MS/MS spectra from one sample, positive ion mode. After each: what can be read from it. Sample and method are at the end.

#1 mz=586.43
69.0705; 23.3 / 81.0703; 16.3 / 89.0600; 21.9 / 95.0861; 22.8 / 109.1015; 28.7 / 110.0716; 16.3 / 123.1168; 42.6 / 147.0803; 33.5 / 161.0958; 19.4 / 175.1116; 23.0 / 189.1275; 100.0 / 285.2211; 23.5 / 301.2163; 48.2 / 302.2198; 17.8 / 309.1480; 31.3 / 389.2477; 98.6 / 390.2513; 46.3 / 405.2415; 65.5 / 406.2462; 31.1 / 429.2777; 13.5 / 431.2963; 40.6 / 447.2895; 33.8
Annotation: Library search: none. No confident formula. Small ions: 109.1015 C8H13+, 95.0861 C7H11+, 89.0600 C4H9O2+, 81.0703 C6H9+, 69.0705 C5H9+. tR 546 s.

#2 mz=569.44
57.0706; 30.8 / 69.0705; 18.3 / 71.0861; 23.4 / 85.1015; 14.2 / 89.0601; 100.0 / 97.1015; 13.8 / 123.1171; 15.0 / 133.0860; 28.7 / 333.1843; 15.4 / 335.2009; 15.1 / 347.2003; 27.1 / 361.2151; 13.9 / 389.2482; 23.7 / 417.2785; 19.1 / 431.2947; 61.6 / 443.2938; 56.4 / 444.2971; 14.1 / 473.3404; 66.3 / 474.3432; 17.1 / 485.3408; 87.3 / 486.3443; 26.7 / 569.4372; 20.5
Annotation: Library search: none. No confident formula. Small ions: 97.1015 C7H13+, 89.0601 C4H9O2+, 85.1015 C6H13+, 71.0861 C5H11+, 69.0705 C5H9+, 57.0706 C4H9+. tR 547 s.

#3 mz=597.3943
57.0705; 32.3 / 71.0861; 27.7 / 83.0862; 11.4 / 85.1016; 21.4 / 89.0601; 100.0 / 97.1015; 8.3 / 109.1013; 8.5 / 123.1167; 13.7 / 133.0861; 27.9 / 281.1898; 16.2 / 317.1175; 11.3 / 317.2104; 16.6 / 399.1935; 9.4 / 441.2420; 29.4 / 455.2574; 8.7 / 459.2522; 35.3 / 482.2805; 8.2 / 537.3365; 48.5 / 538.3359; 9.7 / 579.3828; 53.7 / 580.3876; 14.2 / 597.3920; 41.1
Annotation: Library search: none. No confident formula. Small ions: 109.1013 C8H13+, 97.1015 C7H13+, 89.0601 C4H9O2+, 85.1016 C6H13+, 83.0862 C6H11+, 71.0861 C5H11+, 57.0705 C4H9+. tR 547 s.

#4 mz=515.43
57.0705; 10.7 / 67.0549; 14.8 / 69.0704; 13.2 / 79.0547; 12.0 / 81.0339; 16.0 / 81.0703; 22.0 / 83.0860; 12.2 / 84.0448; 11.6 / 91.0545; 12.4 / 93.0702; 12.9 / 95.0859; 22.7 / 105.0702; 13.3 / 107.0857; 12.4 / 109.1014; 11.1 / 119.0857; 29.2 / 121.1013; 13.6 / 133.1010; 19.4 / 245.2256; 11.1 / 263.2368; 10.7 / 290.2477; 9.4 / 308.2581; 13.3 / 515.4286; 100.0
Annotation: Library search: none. No confident formula. Small ions: 119.0857 C9H11+, 109.1014 C8H13+, 107.0857 C8H11+, 105.0702 C8H9+, 95.0859 C7H11+, 93.0702 C7H9+, 91.0545 C7H7+, 84.0448 C4H6NO+, 83.0860 C6H11+, 81.0703 C6H9+, 81.0339 C5H5O+, 79.0547 C6H7+, 69.0704 C5H9+, 67.0549 C5H7+, 57.0705 C4H9+. tR 548 s.

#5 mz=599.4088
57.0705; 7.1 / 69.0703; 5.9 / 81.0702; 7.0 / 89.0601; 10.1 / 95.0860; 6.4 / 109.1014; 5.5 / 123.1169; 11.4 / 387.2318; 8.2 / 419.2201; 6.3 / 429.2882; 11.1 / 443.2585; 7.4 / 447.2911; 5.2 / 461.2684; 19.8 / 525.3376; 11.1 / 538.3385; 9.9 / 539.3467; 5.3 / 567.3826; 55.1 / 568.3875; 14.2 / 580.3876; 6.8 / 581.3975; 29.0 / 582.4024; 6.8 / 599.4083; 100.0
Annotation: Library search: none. No confident formula. Small ions: 109.1014 C8H13+, 95.0860 C7H11+, 89.0601 C4H9O2+, 81.0702 C6H9+, 69.0703 C5H9+, 57.0705 C4H9+. tR 549 s.

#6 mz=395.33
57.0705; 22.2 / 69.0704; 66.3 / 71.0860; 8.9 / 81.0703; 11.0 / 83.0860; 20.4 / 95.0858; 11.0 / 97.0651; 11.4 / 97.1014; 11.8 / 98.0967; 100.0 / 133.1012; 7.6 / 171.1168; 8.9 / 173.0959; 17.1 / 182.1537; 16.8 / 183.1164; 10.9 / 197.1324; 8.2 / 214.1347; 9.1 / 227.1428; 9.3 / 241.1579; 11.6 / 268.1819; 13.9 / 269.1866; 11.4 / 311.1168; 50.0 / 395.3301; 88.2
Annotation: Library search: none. No confident formula. Small ions: 171.1168 C13H15+, 98.0967 C6H12N+, 97.1014 C7H13+, 95.0858 C7H11+, 83.0860 C6H11+, 81.0703 C6H9+, 71.0860 C5H11+, 69.0704 C5H9+, 57.0705 C4H9+. tR 549 s.

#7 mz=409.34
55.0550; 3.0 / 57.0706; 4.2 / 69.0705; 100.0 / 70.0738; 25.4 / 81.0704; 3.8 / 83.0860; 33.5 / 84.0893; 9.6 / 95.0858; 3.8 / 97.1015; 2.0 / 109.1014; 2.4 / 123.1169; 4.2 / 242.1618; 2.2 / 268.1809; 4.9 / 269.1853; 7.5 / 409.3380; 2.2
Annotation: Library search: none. No confident formula. Small ions: 83.0860 C6H11+, 69.0705 C5H9+. tR 551 s.

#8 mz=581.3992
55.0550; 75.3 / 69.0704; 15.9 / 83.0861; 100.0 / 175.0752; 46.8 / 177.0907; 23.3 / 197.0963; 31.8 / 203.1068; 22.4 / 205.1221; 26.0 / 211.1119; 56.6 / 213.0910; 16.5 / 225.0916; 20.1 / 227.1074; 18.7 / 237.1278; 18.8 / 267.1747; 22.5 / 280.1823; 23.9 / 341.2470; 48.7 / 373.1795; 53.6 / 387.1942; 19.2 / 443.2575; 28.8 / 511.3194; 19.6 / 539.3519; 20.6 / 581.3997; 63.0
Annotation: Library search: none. No confident formula. Small ions: 83.0861 C6H11+, 69.0704 C5H9+, 55.0550 C4H7+. tR 552 s.

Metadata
Sample origin: Euphorbiaceae
Mass spectrometer: Q-Exactive Plus
Preparation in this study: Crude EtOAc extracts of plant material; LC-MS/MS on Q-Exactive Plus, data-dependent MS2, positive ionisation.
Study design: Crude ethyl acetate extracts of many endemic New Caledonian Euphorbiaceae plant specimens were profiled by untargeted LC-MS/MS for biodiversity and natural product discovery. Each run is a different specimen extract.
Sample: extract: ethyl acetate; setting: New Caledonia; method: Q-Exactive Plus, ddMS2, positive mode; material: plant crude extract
Dataset: New Caledonian Euphorbiaceae part2
Accession: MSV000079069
